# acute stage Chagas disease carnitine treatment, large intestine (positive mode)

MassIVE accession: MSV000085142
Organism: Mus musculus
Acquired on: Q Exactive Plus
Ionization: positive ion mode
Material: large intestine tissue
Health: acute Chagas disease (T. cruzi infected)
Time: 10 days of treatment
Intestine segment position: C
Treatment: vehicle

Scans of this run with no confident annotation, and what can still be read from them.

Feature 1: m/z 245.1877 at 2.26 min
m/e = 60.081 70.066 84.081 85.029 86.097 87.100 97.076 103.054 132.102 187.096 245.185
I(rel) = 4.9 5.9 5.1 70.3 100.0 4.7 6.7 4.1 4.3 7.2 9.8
label = [C3H10N+] [C4H8N+] [C5H10N+] [C4H5O2+] [C5H12N+] - [C5H9N2+] [C8H7+] [C6H14NO2+] - [C12H25N2O3+ (precursor)]
Result: Tentatively Leucylleucine, CC(C)CC(N)C(=O)NC(CC(C)C)C(=O)O or a related isomer (C12H24N2O3, [M+H]+). Class: Carboxylic acids and derivatives.
Ranked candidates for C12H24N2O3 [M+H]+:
Leucylleucine, CC(C)CC(N)C(=O)NC(CC(C)C)C(=O)O: 0.54
H-Leu-Ile-OH, CCC(C)C(NC(=O)C(N)CC(C)C)C(=O)O: 0.05
H-Ile-Leu-OH, CCC(C)C(N)C(=O)NC(CC(C)C)C(=O)O: 0.04
Isoleucylisoleucine, CCC(C)C(N)C(=O)NC(C(=O)O)C(C)CC: 0.03
something else: 0.34

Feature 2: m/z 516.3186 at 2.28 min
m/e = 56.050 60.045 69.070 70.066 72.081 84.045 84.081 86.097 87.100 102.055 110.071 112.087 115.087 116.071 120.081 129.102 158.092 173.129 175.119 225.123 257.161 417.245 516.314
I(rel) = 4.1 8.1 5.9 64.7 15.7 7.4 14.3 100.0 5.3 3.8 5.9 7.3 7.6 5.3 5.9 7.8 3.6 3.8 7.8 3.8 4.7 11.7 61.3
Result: Ranked ion formulas (unconfirmed): C27H42N5O5+, score 0.12. Low-mass fragments fit 120.081 C8H10N+, 116.071 C5H10NO2+, 115.087 C5H11N2O+, 112.087 C5H10N3+, 110.071 C5H8N3+, 86.097 C5H12N+, 84.081 C5H10N+, 84.045 C4H6NO+, 72.081 C4H10N+, 70.066 C4H8N+, 69.070 C5H9+, 60.045 C2H6NO+. Possible markers: 86.097 (leucine or isoleucine immonium), 70.066 (proline immonium).

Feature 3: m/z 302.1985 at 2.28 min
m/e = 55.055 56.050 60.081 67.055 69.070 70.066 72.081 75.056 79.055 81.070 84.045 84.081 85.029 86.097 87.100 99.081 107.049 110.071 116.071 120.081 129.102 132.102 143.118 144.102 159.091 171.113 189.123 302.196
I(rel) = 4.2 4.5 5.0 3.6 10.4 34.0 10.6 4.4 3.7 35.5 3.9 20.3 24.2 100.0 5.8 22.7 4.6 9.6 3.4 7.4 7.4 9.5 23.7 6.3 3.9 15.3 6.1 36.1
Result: Low-mass fragments fit 110.071 C5H8N3+, 99.081 C6H11O+, 86.097 C5H12N+, 85.029 C4H5O2+, 84.081 C5H10N+, 81.070 C6H9+, 72.081 C4H10N+, 70.066 C4H8N+, 69.070 C5H9+, 60.081 C3H10N+. Possible markers: 86.097 (leucine or isoleucine immonium), 85.029 (the acylcarnitine marker), 84.081 (lysine or pipecolate immonium).

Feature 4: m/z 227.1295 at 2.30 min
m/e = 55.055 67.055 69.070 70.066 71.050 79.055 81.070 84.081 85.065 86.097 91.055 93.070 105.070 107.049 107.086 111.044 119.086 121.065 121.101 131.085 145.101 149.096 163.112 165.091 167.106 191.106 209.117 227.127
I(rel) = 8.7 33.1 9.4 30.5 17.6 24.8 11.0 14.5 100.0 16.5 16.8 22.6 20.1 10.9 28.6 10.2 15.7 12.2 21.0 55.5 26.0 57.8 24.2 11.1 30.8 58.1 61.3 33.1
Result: Low-mass fragments fit 121.101 C9H13+, 119.086 C9H11+, 107.086 C8H11+, 107.049 C7H7O+, 105.070 C8H9+, 93.070 C7H9+, 91.055 C7H7+, 86.097 C5H12N+, 85.065 C5H9O+, 84.081 C5H10N+, 81.070 C6H9+, 79.055 C6H7+, 71.050 C4H7O+, 70.066 C4H8N+, 69.070 C5H9+, 67.055 C5H7+, 55.055 C4H7+. Possible markers: 91.055 (benzyl or tropylium), 86.097 (leucine or isoleucine immonium), 70.066 (proline immonium).

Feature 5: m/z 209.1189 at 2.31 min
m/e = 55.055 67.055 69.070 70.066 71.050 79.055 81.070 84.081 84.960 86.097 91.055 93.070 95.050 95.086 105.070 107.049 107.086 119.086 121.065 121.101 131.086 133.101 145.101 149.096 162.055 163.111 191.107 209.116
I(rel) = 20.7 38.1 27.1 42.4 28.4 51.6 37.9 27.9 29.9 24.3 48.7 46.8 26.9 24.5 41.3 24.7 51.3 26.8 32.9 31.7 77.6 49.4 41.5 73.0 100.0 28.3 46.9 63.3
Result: Low-mass fragments fit 145.101 C11H13+, 133.101 C10H13+, 131.086 C10H11+, 121.101 C9H13+, 119.086 C9H11+, 107.086 C8H11+, 107.049 C7H7O+, 105.070 C8H9+, 95.086 C7H11+, 95.050 C6H7O+, 93.070 C7H9+, 91.055 C7H7+, 81.070 C6H9+, 79.055 C6H7+, 71.050 C4H7O+, 70.066 C4H8N+, 69.070 C5H9+, 67.055 C5H7+, 55.055 C4H7+. Possible markers: 91.055 (benzyl or tropylium), 70.066 (proline immonium).

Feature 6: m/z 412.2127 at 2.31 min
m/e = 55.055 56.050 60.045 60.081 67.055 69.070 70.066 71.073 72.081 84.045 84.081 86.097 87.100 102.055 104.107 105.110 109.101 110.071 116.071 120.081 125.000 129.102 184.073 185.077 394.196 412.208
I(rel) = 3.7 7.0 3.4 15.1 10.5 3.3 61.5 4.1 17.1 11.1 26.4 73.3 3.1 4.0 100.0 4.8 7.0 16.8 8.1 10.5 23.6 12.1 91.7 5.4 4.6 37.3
label = - [C3H6N+] - [C3H10N+] [C5H7+] - [C4H8N+] - [C4H10N+] [C4H6NO+] [C5H10N+] [C5H12N+] - [C4H8NO2+] [C5H14NO+] - [C8H13+] - [C5H10NO2+] [C8H10N+] [C2H6O4P+] - [C5H15NO4P+] - - [C17H35NO8P+ (precursor)]
Result: Best ion formula, uncertain: C17H35NO8P+.

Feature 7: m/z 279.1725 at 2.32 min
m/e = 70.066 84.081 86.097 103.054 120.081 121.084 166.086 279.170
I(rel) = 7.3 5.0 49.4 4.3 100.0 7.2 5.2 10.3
label = [C4H8N+] [C5H10N+] [C5H12N+] [C8H7+] [C8H10N+] - [C9H12NO2+] [C15H23N2O3+ (precursor)]
Result: Tentatively H-Leu-Phe-OH, CC(C)CC(N)C(=O)NC(Cc1ccccc1)C(=O)O or a related isomer (C15H22N2O3, [M+H]+). Class: Carboxylic acids and derivatives.
Ranked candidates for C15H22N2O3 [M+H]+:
H-Leu-Phe-OH, CC(C)CC(N)C(=O)NC(Cc1ccccc1)C(=O)O: 0.31
Phenylalanylisoleucine, CCC(C)C(NC(=O)C(N)Cc1ccccc1)C(=O)O: 0.11
H-Ile-Phe, CCC(C)C(N)C(=O)NC(Cc1ccccc1)C(=O)O: 0.08
H-Phe-Leu-OH, CC(C)CC(NC(=O)C(N)Cc1ccccc1)C(=O)O: 0.03
something else: 0.47

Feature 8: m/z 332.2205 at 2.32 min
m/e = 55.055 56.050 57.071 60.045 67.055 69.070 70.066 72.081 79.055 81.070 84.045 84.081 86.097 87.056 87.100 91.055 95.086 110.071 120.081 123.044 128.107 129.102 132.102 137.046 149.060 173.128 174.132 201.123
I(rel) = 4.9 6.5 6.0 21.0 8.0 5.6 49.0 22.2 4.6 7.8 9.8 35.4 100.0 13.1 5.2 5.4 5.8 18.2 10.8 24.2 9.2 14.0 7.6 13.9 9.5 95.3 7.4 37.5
label = [C4H7+] [C3H6N+] [C4H9+] [C2H6NO+] [C5H7+] [C5H9+] [C4H8N+] [C4H10N+] [C6H7+] [C6H9+] [C4H6NO+] [C5H10N+] [C5H12N+] [C3H7N2O+] - [C7H7+] [C7H11+] [C5H8N3+] [C8H10N+] [C7H7O2+] [C7H14NO+] [C6H13N2O+] [C6H14NO2+] [C4H9O5+] [C9H9O2+] [C8H17N2O2+] - [C9H17N2O3+]
Result: Ion C15H30N3O5+, likely [M+H]+ of C15H29N3O5; structure open. Class: Carboxylic acids and derivatives.
Ranked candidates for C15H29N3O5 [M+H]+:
Ser-Ile-Ile, CCC(C)C(NC(=O)C(NC(=O)C(N)CO)C(C)CC)C(=O)O: 0.06
Ser-Leu-Leu, CC(C)CC(NC(=O)C(CC(C)C)NC(=O)C(N)CO)C(=O)O: 0.05
Ser-Leu-Ile, CCC(C)C(NC(=O)C(CC(C)C)NC(=O)C(N)CO)C(=O)O: 0.04
something else: 0.85
